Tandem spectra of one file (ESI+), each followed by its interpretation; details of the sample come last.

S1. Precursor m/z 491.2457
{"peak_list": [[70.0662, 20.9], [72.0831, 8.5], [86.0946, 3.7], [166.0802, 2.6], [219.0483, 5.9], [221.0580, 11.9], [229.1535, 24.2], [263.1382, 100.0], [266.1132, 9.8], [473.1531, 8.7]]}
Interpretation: Tentatively CCC(C)C(NC(=O)C(N)CC(=O)O)C(=O)N1CCCC1C(=O)NC(Cc1ccccc1)C(=O)O or a related isomer (C24H34N4O7, [M+H]+). It comes off at 13.8 min.
Peak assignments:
m/z 266.1132 C12H16N3O4+
m/z 263.1382 C14H19N2O3+
m/z 229.1535 C11H21N2O3+
m/z 221.0580 C13H7N3O+•
m/z 70.0662 C4H8N+
Ranked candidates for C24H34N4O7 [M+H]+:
0.10 CC(C)C(NC(=O)C(N)CCC(=O)O)C(=O)N1CCCC1C(=O)NC(Cc1ccccc1)C(=O)O (in silico)
0.05 CCC(C)C(NC(=O)C(N)CC(=O)O)C(=O)N1CCCC1C(=O)NC(Cc1ccccc1)C(=O)O
0.04 CC(C)C(N)C(=O)NC(CCC(=O)O)C(=O)N1CCCC1C(=O)NC(Cc1ccccc1)C(=O)O (in silico)
0.81 not listed

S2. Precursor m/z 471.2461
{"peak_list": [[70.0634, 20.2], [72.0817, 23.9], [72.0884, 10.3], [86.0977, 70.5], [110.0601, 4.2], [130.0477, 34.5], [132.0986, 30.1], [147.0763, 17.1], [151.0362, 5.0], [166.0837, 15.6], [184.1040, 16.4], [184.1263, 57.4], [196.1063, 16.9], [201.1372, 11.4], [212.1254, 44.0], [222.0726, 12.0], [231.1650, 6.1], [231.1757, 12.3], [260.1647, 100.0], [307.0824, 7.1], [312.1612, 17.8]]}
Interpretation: By mass alone: 147.0763 C5H11N2O3+, 72.0817 C4H10N+. Formula: undetermined. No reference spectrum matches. It comes off at 13.8 min.

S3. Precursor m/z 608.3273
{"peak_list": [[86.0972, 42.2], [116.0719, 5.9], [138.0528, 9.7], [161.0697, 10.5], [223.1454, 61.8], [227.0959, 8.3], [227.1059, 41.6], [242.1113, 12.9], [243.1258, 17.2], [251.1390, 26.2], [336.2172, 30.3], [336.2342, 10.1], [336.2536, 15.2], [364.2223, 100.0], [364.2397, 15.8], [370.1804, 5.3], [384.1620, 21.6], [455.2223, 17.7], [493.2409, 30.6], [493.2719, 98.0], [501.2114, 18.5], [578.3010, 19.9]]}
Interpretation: By mass alone: 116.0719 C5H10NO2+, 86.0972 C5H12N+. Commonly read as 86.0972 (leucine or isoleucine immonium), though other structures fit. Formula: undetermined. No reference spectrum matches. It comes off at 13.8 min.

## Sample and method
Source given for the study: vinegar
Acquired on: Agilent 5977B,  TripleTOF5600
This injection: material: commercial vinegar
Data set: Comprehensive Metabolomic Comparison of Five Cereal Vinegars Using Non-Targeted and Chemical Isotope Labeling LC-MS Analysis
Keywords: GC-MS, LC-MS
